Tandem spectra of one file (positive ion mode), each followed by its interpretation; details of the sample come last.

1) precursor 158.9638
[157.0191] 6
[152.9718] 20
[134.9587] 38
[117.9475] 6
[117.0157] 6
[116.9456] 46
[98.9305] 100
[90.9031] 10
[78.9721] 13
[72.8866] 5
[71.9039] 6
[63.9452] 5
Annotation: Reads as inorganic or metal-containing ion. Confidence 0.80. Eluted at 6 s.

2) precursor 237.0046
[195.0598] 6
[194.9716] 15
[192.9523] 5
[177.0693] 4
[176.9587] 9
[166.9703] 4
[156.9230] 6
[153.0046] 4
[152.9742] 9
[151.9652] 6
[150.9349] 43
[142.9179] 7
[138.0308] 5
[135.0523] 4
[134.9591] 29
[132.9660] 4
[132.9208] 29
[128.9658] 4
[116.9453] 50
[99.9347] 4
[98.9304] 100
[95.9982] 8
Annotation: Reads as inorganic or metal-containing ion. Confidence 0.80. Eluted at 9 s.

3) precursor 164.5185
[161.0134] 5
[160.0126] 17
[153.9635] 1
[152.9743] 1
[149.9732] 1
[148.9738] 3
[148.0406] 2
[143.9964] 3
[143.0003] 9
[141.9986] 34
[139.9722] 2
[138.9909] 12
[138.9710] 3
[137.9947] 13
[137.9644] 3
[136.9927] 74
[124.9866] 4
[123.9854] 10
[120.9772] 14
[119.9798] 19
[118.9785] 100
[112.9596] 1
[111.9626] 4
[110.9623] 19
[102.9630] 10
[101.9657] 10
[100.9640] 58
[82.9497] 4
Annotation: Reads as inorganic or metal-containing ion. Confidence 0.80. Eluted at 12 s.

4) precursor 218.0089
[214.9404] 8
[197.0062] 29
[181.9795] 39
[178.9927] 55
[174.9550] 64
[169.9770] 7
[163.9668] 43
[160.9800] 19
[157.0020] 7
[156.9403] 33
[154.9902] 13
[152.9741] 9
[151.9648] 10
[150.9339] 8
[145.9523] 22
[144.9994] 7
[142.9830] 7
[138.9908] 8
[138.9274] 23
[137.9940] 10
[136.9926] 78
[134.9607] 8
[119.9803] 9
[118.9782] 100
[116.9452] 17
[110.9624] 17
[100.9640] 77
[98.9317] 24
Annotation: Reads as inorganic or metal-containing ion. Confidence 0.80. Eluted at 13 s.

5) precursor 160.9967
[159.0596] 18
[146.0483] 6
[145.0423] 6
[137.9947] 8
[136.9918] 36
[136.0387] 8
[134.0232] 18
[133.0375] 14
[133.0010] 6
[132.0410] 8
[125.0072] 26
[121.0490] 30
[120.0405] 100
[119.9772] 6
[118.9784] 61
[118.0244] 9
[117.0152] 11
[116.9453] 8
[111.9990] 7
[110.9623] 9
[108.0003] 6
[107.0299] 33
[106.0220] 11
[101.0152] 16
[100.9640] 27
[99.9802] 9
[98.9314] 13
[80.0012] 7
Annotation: Reads as inorganic or metal-containing ion. A better scan would help confirm this. Confidence 0.73. Eluted at 24 s.

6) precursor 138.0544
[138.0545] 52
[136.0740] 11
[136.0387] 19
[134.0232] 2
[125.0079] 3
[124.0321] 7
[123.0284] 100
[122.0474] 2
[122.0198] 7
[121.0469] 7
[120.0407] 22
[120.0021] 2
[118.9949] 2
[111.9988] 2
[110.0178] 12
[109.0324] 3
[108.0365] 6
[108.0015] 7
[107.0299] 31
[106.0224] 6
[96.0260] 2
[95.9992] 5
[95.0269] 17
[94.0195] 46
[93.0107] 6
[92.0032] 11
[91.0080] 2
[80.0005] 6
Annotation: Tentative composition C7H8NO2+. A better scan would help confirm this. Some main peaks are unassigned, so the spectrum may be mixed. Eluted at 36 s.

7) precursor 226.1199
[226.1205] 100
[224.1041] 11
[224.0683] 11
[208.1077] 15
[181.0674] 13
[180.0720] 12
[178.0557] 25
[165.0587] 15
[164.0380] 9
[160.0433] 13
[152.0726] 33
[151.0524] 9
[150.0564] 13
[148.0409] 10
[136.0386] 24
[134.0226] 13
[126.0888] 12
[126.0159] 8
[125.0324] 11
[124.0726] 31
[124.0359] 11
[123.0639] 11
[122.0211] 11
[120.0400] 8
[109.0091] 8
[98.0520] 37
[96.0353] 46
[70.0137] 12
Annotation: Tentative composition C10H16N3O3+. Some main peaks are unassigned, so the spectrum may be mixed. Eluted at 36 s.

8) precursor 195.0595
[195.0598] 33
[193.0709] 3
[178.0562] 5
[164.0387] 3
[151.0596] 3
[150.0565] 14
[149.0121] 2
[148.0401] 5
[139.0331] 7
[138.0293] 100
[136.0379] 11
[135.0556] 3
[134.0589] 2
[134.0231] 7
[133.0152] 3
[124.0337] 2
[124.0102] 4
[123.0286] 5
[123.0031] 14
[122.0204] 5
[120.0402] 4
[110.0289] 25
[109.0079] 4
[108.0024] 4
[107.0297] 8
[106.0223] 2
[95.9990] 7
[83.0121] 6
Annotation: Not annotated. Eluted at 38 s.

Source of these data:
Instrument: impact HD
Time: day 7
Material: ground coffee culture extract
Run type: medium control
Extract: 50% methanol in water
Project: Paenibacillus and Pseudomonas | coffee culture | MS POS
Keywords: Coffee, Microbial culture
